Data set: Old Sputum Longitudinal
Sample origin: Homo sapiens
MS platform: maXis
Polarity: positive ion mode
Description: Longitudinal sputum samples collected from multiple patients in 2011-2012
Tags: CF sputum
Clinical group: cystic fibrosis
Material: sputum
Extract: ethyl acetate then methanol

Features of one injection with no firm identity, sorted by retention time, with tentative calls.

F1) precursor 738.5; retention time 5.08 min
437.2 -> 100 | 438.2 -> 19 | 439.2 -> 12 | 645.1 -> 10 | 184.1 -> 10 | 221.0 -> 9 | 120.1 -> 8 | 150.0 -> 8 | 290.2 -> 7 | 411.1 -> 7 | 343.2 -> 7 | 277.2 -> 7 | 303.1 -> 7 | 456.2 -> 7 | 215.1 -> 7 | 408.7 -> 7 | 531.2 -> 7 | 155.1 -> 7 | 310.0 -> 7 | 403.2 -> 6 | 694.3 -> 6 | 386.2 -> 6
Ion formula probably C41H73NO8P+.

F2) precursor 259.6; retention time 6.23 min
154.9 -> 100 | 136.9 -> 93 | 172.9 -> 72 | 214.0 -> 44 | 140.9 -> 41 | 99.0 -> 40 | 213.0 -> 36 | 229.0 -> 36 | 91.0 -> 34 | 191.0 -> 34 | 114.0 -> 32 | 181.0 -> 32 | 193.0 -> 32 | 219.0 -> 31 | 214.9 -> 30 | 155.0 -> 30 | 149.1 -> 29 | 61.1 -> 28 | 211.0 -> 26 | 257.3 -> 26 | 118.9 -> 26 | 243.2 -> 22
Reads as inorganic or metal-containing ion.

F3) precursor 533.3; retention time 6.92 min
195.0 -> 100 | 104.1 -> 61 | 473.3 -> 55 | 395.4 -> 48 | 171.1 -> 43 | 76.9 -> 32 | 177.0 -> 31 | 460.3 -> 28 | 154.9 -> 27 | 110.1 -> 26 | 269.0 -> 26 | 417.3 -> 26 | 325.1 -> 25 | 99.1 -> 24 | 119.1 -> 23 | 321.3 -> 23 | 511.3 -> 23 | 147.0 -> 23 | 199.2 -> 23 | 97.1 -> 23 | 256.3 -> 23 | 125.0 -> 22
Ion formula probably C27H41N4O7+. The call may need more than this one scan.

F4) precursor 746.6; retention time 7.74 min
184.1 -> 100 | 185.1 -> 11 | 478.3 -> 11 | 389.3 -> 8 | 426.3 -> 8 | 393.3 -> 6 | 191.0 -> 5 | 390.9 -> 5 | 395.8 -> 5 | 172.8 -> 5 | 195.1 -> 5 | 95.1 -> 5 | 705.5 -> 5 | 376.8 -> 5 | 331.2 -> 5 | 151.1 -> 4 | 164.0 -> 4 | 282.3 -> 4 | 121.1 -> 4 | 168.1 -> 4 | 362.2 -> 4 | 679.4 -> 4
Ion formula probably C41H85N3O6P+.

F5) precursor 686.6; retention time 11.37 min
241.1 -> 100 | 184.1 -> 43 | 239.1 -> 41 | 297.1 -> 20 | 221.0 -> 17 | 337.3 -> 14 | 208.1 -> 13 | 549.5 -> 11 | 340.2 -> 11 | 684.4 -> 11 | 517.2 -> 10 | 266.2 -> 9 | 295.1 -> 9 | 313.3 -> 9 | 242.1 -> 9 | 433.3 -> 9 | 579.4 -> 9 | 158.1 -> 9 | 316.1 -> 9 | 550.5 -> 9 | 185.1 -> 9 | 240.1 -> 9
Ion formula probably C43H76NO5+.

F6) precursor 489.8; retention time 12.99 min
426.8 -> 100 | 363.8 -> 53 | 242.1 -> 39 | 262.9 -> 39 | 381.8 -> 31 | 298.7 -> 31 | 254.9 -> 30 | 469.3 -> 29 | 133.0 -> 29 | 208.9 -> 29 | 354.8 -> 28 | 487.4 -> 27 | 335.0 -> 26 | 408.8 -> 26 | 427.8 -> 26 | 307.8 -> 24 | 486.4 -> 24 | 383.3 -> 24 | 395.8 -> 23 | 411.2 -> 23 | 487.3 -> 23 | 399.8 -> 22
Reads as inorganic or metal-containing ion.
